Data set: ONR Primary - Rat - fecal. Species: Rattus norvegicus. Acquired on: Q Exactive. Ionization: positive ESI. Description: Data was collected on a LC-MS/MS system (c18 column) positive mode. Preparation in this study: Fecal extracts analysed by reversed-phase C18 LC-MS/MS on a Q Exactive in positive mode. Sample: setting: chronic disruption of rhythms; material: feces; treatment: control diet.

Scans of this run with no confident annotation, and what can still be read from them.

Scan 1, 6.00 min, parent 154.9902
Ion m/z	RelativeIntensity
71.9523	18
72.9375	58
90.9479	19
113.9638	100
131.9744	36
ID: Reads as inorganic or metal-containing ion. (p = 0.80)

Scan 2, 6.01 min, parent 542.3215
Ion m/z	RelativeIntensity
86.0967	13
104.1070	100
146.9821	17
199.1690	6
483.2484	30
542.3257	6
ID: Ion C26H50NNaO7P+, likely [M+Na]+ of C26H50NO7P; structure open. Likely class: Glycerophospholipids. (p = 0.95).
Fragment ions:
86.0967 C5H12N+
104.1070 C5H14NO+
146.9821 C2H5NaO4P+
199.1690 C12H23O2+
483.2484 C23H41NaO7P+
542.3257 C26H50NNaO7P+ precursor

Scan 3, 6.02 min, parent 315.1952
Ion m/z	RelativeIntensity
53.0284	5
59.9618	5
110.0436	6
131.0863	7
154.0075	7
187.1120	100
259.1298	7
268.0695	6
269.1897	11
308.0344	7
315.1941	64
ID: Tentatively CC(C)c1ccc2c(c1)C(=O)CC1C(C)(C(=O)O)CCCC21C (C20H26O3, [M+H]+). (p = 0.65).
Candidates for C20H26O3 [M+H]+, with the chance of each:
CC(C)c1ccc2c(c1)C(=O)CC1C(C)(C(=O)O)CCCC21C (65%)
CCc1c(C)ccc2c1C(=O)CC1C(C)(C(=O)O)CCCC21C (4%)
other (31%)
Fragment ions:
131.0863 C10H11+
187.1120 C13H15O+
269.1897 C19H25O+
315.1941 C20H27O3+ precursor

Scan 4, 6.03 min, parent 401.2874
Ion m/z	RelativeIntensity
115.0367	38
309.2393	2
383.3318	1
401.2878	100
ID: Ion C20H42NaO6+, likely [M+Na]+ of C20H42O6; structure open. (p = 0.85).
Fragment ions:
115.0367 C3H8NaO3+
309.2393 C17H34NaO3+
401.2878 C20H42NaO6+ precursor

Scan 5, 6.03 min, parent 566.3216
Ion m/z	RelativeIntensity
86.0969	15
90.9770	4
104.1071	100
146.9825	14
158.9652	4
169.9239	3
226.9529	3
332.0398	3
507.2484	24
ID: A weak lead: LPC 20:4, C28H50NO7P, [M+Na]+. (p = 0.54).
Fragment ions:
86.0969 C5H12N+
104.1071 C5H14NO+
146.9825 C2H5NaO4P+
507.2484 C25H41NaO7P+

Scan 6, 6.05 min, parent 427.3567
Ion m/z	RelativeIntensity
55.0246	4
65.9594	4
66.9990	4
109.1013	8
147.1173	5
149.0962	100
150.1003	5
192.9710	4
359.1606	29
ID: Ion C29H47O2+, likely [M+H]+ of C29H46O2; structure open. Likely class: Prenol lipids. This scan alone may not settle the call. (p = 0.79).
Candidates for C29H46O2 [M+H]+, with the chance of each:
CC(C)=CCCC(C)=CCCC(C)CCCC1(C)CCc2c(C)c(O)c(C)c(C)c2O1 (12%)
CC(=CCCC1(C)CCc2c(C)cc(C)c(C)c2O1)CCC=C(C)CCCC(C)CO (in silico) (8%)
other (80%)
Fragment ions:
109.1013 C8H13+
147.1173 C11H15+
149.0962 C10H13O+

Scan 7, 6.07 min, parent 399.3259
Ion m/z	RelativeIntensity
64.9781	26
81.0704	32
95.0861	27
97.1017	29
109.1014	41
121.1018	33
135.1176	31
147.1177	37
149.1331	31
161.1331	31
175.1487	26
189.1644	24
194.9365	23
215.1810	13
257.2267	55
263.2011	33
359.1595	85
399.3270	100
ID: Composition C27H43O2+; not identified further. This scan alone may not settle the call. (p = 0.96).
Candidates, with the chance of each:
24-keto-25dehydrocholesterol, C=C(C)C(=O)CCC(C)C1CCC2C3CC=C4CC(O)CCC4(C)C3CCC12C as [M+H]+ (5%)
CC(CC#CC(C)(C)O)C1CCC2C3CC=C4CC(O)CCC4(C)C3CCC12C as [M+H]+ (4%)
Calcitriol, C=C1C(=CC=C2CCCC3(C)C2CCC3C(C)CCCC(C)(C)O)CC(O)CC1O as [M+H-H2O]+ (4%)
CC(C)=CC(=O)CC(C)C1CCC2C3CC=C4CC(O)CCC4(C)C3CCC12C as [M+H]+ (3%)
other (84%)
Fragment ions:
81.0704 C6H9+
95.0861 C7H11+
97.1017 C7H13+
109.1014 C8H13+
121.1018 C9H13+
135.1176 C10H15+
147.1177 C11H15+
149.1331 C11H17+
161.1331 C12H17+
175.1487 C13H19+
189.1644 C14H21+
257.2267 C19H29+
263.2011 C17H27O2+
399.3270 C27H43O2+ precursor

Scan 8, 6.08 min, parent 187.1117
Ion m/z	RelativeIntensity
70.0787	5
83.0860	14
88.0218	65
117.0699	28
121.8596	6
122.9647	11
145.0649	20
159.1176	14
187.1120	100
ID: Composition C13H15O+; not identified further. (p = 0.99).
Fragment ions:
83.0860 C6H11+
117.0699 C9H9+
145.0649 C10H9O+
159.1176 C12H15+
187.1120 C13H15O+ precursor

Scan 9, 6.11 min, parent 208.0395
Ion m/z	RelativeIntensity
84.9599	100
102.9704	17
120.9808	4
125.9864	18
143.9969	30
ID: Probably not a sample metabolite as such: calcium adduct ion, CaC7H10N3O2+. (p = 0.80)

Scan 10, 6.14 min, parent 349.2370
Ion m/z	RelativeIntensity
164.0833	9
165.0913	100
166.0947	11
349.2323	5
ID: Tentatively 7'-Carboxy-alpha-chromanol, Cc1c(C)c2c(c(C)c1O)CCC(C)(CCCC(C)CCC(=O)O)O2 (C21H32O4, [M+H]+). (p = 0.69).
Candidates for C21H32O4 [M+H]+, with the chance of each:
7'-Carboxy-alpha-chromanol, Cc1c(C)c2c(c(C)c1O)CCC(C)(CCCC(C)CCC(=O)O)O2 (69%)
other (31%)
Fragment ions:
165.0913 C10H13O2+

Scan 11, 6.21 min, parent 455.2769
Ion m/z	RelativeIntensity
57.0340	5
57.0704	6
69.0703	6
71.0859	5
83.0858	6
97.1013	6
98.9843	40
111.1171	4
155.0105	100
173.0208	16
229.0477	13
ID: A weak lead: LPG O-15:1, C21H43O8P, [M+H]+. (p = 0.51).
Fragment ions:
57.0340 C3H5O+
57.0704 C4H9+
69.0703 C5H9+
71.0859 C5H11+
83.0858 C6H11+
97.1013 C7H13+
98.9843 H4O4P+
155.0105 C3H8O5P+
173.0208 C3H10O6P+
229.0477 C6H14O7P+

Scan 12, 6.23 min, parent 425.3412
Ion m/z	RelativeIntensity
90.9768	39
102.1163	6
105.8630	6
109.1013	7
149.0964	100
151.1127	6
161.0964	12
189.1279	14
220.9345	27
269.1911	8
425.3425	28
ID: Ion C29H45O2+, likely [M+H]+ of C29H44O2; structure open. Likely class: Prenol lipids. (p = 0.86).
Candidates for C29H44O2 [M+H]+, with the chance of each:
alpha-Tocotrienol, CC(C)=CCCC(C)=CCCC(C)=CCCC1(C)CCc2c(C)c(O)c(C)c(C)c2O1 (50%)
CC(=CCCC(C)=CCCC(C)=CCCC1(C)CCc2c(C)cc(C)c(C)c2O1)CO (in silico) (4%)
other (46%)
Fragment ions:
109.1013 C8H13+
149.0964 C10H13O+
151.1127 C10H15O+
161.0964 C11H13O+
189.1279 C13H17O+
269.1911 C19H25O+
425.3425 C29H45O2+ precursor

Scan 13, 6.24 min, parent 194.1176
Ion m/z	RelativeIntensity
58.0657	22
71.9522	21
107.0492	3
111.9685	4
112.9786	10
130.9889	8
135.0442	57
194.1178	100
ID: Ion C11H16NO2+, likely [M]+ of C11H16NO2; structure open. (p = 0.81).
Candidates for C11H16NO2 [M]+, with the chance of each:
(4-carboxyphenyl)methyl-trimethylazanium, C[N+](C)(C)Cc1ccc(C(=O)O)cc1 (48%)
(3-carboxyphenyl)methyl-trimethylazanium, C[N+](C)(C)Cc1cccc(C(=O)O)c1 (3%)
other (49%)
Fragment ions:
58.0657 C3H8N+
107.0492 C7H7O+
135.0442 C8H7O2+
194.1178 C11H16NO2+ precursor

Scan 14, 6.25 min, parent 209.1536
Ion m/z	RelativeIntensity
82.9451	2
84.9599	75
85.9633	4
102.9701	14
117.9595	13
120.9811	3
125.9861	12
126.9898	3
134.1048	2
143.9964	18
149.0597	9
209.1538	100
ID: Composition C13H21O2+; not identified further. This scan alone may not settle the call. Much of the strong signal is not assigned to this ion.

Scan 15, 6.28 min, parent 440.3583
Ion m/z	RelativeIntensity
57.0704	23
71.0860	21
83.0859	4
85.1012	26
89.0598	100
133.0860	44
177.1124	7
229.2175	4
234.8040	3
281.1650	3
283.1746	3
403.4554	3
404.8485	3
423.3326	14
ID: Tentatively CCCCCCCCCCOCCOCCOCCOCCOCCOCCO or a related isomer (C22H46O7, [M+NH4]+). Likely class: Organooxygen compounds. (p = 0.63).
Candidates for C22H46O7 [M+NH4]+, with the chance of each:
CCCCCCCCCCOCCOCCOCCOCCOCCOCCO (63%)
CC(C)CCCCCCCOCCOCCOCCOCCOCCOCCO (6%)
other (31%)
Fragment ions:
57.0704 C4H9+
71.0860 C5H11+
85.1012 C6H13+
89.0598 C4H9O2+
133.0860 C6H13O3+
177.1124 C8H17O4+
423.3326 C22H47O7+

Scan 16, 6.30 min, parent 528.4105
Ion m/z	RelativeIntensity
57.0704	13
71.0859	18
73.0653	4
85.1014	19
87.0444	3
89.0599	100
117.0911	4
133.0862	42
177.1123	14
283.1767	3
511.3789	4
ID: Likely CCCCCCCCCCOCCOCCOCCOCCOCCOCCOCCOCCO or a close isomer (C26H54O9, [M+NH4]+). Likely class: Organooxygen compounds. (p = 0.71).
Candidates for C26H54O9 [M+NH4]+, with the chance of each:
CCCCCCCCCCOCCOCCOCCOCCOCCOCCOCCOCCO (71%)
other (29%)
Fragment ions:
57.0704 C4H9+
71.0859 C5H11+
73.0653 C4H9O+
85.1014 C6H13+
89.0599 C4H9O2+
133.0862 C6H13O3+
177.1123 C8H17O4+

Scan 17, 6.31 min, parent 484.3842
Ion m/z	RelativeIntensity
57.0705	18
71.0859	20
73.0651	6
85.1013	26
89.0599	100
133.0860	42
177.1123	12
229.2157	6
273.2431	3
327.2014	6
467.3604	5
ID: Tentatively CCCCCCCCCCOCCOCCOCCOCCOCCOCCOCCO or a related isomer (C24H50O8, [M+NH4]+). Likely class: Organooxygen compounds. (p = 0.68).
Candidates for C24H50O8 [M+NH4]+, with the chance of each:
CCCCCCCCCCOCCOCCOCCOCCOCCOCCOCCO (68%)
other (32%)
Fragment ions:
57.0705 C4H9+
71.0859 C5H11+
73.0651 C4H9O+
85.1013 C6H13+
89.0599 C4H9O2+
133.0860 C6H13O3+
177.1123 C8H17O4+
229.2157 C14H29O2+
327.2014 C14H31O8+

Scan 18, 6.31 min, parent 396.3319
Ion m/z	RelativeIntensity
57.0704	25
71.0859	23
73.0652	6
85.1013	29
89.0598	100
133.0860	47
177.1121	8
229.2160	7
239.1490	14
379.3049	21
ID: Tentatively 2-[2-[2-[2-(2-decoxyethoxy)ethoxy]ethoxy]ethoxy]ethanol, CCCCCCCCCCOCCOCCOCCOCCOCCO or a related isomer (C20H42O6, [M+NH4]+). Likely class: Organooxygen compounds. (p = 0.53).
Candidates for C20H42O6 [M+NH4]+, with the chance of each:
2-[2-[2-[2-(2-decoxyethoxy)ethoxy]ethoxy]ethoxy]ethanol, CCCCCCCCCCOCCOCCOCCOCCOCCO (53%)
CCCCC(C)CCCCOCCOCCOCCOCCOCCO (6%)
CCCCCCC(C)CCOCCOCCOCCOCCOCCO (5%)
CC(C)CCCCCCCOCCOCCOCCOCCOCCO (4%)
CCCCCC(C)CCCOCCOCCOCCOCCOCCO (4%)
other (28%)
Fragment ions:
57.0704 C4H9+
71.0859 C5H11+
73.0652 C4H9O+
85.1013 C6H13+
89.0598 C4H9O2+
133.0860 C6H13O3+
177.1121 C8H17O4+
239.1490 C10H23O6+
379.3049 C20H43O6+

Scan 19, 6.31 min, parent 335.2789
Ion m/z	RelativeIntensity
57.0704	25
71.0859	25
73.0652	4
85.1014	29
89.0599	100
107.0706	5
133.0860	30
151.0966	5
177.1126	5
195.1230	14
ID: Tentatively 2-[2-[2-(2-decoxyethoxy)ethoxy]ethoxy]ethanol, CCCCCCCCCCOCCOCCOCCOCCO or a related isomer (C18H38O5, [M+H]+). Likely class: Organooxygen compounds. (p = 0.70).
Candidates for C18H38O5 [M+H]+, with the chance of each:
2-[2-[2-(2-decoxyethoxy)ethoxy]ethoxy]ethanol, CCCCCCCCCCOCCOCCOCCOCCO (70%)
other (30%)
Fragment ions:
57.0704 C4H9+
71.0859 C5H11+
85.1014 C6H13+
107.0706 C4H11O3+
151.0966 C6H15O4+
195.1230 C8H19O5+

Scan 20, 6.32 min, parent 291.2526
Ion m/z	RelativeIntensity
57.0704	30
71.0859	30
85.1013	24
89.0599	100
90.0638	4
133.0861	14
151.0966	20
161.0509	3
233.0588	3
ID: Likely 2-[2-(2-decoxyethoxy)ethoxy]ethanol, CCCCCCCCCCOCCOCCOCCO or a close isomer (C16H34O4, [M+H]+). Likely class: Organooxygen compounds. (p = 0.73).
Candidates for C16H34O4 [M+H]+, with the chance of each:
2-[2-(2-decoxyethoxy)ethoxy]ethanol, CCCCCCCCCCOCCOCCOCCO (73%)
other (27%)
Fragment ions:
57.0704 C4H9+
71.0859 C5H11+
85.1013 C6H13+
151.0966 C6H15O4+

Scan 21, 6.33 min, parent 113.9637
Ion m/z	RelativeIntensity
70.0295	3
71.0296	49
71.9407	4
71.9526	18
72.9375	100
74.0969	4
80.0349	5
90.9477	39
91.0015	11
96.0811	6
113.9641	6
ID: Probably not a sample metabolite as such: iron adduct ion, FeC2H4NO+. (p = 0.97)

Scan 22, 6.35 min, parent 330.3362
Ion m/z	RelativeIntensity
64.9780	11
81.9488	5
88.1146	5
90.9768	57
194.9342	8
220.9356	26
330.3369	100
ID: Best ion formula, uncertain: C20H44NO2+. This scan alone may not settle the call.

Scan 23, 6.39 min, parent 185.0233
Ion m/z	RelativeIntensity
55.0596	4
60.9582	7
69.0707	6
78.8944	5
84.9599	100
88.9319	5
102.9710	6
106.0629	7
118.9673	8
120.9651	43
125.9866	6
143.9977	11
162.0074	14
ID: Reads as inorganic or metal-containing ion. (p = 0.80)

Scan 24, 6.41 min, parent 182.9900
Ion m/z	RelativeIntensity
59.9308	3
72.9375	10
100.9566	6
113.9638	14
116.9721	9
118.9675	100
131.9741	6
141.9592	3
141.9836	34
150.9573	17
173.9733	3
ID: Reads as inorganic or metal-containing ion. (p = 0.80)

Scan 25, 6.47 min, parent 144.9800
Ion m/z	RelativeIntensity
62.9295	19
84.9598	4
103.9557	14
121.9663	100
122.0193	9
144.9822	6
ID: Reads as inorganic or metal-containing ion. (p = 0.80)
